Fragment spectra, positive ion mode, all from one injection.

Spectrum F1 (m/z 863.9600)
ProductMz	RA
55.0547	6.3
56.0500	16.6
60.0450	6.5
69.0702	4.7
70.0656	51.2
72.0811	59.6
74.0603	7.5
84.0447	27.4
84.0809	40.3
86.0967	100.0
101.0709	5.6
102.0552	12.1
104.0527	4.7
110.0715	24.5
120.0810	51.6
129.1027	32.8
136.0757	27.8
Small ions: 136.0757 C8H10NO+, 129.1027 C6H13N2O+, 120.0810 C8H10N+, 110.0715 C5H8N3+, 102.0552 C4H8NO2+, 101.0709 C4H9N2O+, 86.0967 C5H12N+, 84.0809 C5H10N+, 84.0447 C4H6NO+, 74.0603 C3H8NO+, 72.0811 C4H10N+, 70.0656 C4H8N+, 60.0450 C2H6NO+, 56.0500 C3H6N+, 55.0547 C4H7+. tR 5.6 min.

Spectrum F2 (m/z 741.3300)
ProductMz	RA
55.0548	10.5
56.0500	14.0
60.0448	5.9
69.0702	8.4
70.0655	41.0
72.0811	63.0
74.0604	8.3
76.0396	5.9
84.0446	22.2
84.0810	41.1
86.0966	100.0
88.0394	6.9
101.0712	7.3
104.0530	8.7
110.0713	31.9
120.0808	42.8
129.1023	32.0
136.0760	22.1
Small ions: 136.0760 C8H10NO+, 129.1023 C6H13N2O+, 120.0808 C8H10N+, 110.0713 C5H8N3+, 101.0712 C4H9N2O+, 88.0394 C3H6NO2+, 86.0966 C5H12N+, 84.0810 C5H10N+, 84.0446 C4H6NO+, 76.0396 C2H6NO2+, 74.0604 C3H8NO+, 72.0811 C4H10N+, 70.0655 C4H8N+, 69.0702 C5H9+, 60.0448 C2H6NO+, 56.0500 C3H6N+, 55.0548 C4H7+. tR 4.8 min.

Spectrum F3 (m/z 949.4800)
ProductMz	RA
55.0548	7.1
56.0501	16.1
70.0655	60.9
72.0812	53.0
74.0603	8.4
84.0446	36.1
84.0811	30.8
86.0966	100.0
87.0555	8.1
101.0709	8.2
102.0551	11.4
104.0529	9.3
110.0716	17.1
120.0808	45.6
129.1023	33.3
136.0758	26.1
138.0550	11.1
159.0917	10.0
Small ions: 159.0917 C10H11N2+, 138.0550 C7H8NO2+, 136.0758 C8H10NO+, 129.1023 C6H13N2O+, 120.0808 C8H10N+, 110.0716 C5H8N3+, 102.0551 C4H8NO2+, 101.0709 C4H9N2O+, 87.0555 C3H7N2O+, 86.0966 C5H12N+, 84.0811 C5H10N+, 84.0446 C4H6NO+, 74.0603 C3H8NO+, 72.0812 C4H10N+, 70.0655 C4H8N+, 56.0501 C3H6N+, 55.0548 C4H7+. tR 5.2 min.

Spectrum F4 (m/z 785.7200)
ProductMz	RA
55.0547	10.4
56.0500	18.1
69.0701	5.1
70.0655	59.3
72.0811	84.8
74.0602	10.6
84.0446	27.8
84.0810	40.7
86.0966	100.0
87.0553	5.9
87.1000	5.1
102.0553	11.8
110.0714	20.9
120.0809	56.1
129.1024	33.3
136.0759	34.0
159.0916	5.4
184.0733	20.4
Small ions: 159.0916 C10H11N2+, 136.0759 C8H10NO+, 129.1024 C6H13N2O+, 120.0809 C8H10N+, 110.0714 C5H8N3+, 102.0553 C4H8NO2+, 87.0553 C3H7N2O+, 86.0966 C5H12N+, 84.0810 C5H10N+, 84.0446 C4H6NO+, 74.0602 C3H8NO+, 72.0811 C4H10N+, 70.0655 C4H8N+, 69.0701 C5H9+, 56.0500 C3H6N+, 55.0547 C4H7+. tR 5.6 min.

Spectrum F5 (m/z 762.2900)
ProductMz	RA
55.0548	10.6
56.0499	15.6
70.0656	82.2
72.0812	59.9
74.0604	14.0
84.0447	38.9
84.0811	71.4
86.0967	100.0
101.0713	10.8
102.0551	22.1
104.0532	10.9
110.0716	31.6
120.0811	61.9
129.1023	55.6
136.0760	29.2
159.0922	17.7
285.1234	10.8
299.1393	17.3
Small ions: 159.0922 C10H11N2+, 136.0760 C8H10NO+, 129.1023 C6H13N2O+, 120.0811 C8H10N+, 110.0716 C5H8N3+, 102.0551 C4H8NO2+, 101.0713 C4H9N2O+, 86.0967 C5H12N+, 84.0811 C5H10N+, 84.0447 C4H6NO+, 74.0604 C3H8NO+, 72.0812 C4H10N+, 70.0656 C4H8N+, 56.0499 C3H6N+, 55.0548 C4H7+. tR 4.0 min.

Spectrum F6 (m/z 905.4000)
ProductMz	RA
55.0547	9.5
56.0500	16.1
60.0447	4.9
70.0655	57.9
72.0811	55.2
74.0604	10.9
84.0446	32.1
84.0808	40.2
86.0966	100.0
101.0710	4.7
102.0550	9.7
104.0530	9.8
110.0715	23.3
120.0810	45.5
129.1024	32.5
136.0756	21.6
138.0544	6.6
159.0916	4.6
Small ions: 129.1024 C6H13N2O+, 120.0810 C8H10N+, 110.0715 C5H8N3+, 102.0550 C4H8NO2+, 86.0966 C5H12N+, 84.0808 C5H10N+, 84.0446 C4H6NO+, 74.0604 C3H8NO+, 72.0811 C4H10N+, 70.0655 C4H8N+, 56.0500 C3H6N+, 55.0547 C4H7+. tR 5.2 min.

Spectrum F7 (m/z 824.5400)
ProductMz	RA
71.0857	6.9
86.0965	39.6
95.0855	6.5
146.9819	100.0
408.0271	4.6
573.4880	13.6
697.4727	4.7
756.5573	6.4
Small ions: 95.0855 C7H11+, 86.0965 C5H12N+, 71.0857 C5H11+. tR 11.8 min.

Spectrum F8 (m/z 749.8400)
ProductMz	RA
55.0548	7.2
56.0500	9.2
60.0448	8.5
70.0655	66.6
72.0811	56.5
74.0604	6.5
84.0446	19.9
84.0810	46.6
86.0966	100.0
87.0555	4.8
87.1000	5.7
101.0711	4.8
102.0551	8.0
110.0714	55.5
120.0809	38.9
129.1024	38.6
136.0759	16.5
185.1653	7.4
Small ions: 136.0759 C8H10NO+, 129.1024 C6H13N2O+, 120.0809 C8H10N+, 110.0714 C5H8N3+, 102.0551 C4H8NO2+, 86.0966 C5H12N+, 84.0810 C5H10N+, 84.0446 C4H6NO+, 74.0604 C3H8NO+, 72.0811 C4H10N+, 70.0655 C4H8N+, 60.0448 C2H6NO+, 56.0500 C3H6N+, 55.0548 C4H7+. tR 4.5 min.

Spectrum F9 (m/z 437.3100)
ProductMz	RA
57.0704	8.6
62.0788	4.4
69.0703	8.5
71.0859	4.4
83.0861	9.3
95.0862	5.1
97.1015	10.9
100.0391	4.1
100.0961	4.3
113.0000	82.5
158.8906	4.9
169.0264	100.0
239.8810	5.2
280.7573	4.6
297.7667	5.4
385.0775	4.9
Small ions: 97.1015 C7H13+, 95.0862 C7H11+, 83.0861 C6H11+, 69.0703 C5H9+, 57.0704 C4H9+. tR 11.9 min.

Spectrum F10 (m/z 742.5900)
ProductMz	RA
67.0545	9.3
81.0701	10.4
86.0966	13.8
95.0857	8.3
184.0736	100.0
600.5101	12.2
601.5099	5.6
Small ions: 95.0857 C7H11+, 86.0966 C5H12N+, 81.0701 C6H9+, 67.0545 C5H7+. Tentative formulas, best first: C46H81NO4P+ (81% of fragment height). tR 8.4 min.

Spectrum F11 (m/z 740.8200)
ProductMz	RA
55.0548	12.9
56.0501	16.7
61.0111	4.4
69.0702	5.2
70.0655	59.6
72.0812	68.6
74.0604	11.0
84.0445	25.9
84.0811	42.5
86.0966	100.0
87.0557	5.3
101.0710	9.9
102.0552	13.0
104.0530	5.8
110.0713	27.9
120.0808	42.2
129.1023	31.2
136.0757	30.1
Small ions: 136.0757 C8H10NO+, 129.1023 C6H13N2O+, 120.0808 C8H10N+, 110.0713 C5H8N3+, 102.0552 C4H8NO2+, 101.0710 C4H9N2O+, 87.0557 C3H7N2O+, 86.0966 C5H12N+, 84.0811 C5H10N+, 84.0445 C4H6NO+, 74.0604 C3H8NO+, 72.0812 C4H10N+, 70.0655 C4H8N+, 69.0702 C5H9+, 56.0501 C3H6N+, 55.0548 C4H7+. tR 5.2 min.

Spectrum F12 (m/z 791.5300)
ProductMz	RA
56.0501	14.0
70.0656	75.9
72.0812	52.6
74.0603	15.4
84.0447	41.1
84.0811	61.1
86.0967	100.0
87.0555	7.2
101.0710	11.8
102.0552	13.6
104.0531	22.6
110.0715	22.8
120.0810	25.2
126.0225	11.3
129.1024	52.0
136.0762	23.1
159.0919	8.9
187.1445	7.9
Small ions: 159.0919 C10H11N2+, 136.0762 C8H10NO+, 129.1024 C6H13N2O+, 120.0810 C8H10N+, 110.0715 C5H8N3+, 102.0552 C4H8NO2+, 101.0710 C4H9N2O+, 87.0555 C3H7N2O+, 86.0967 C5H12N+, 84.0811 C5H10N+, 84.0447 C4H6NO+, 74.0603 C3H8NO+, 72.0812 C4H10N+, 70.0656 C4H8N+, 56.0501 C3H6N+. tR 3.8 min.

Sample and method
Organism or sample type: Mus musculus
MS platform: Q Exactive
Study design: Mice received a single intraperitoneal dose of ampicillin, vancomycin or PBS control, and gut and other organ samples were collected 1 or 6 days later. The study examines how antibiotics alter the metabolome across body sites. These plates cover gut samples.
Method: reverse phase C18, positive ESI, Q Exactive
Extract: methanol-water (1:1)
Project: ABX 3D Mouse Plates 1-16
Accession: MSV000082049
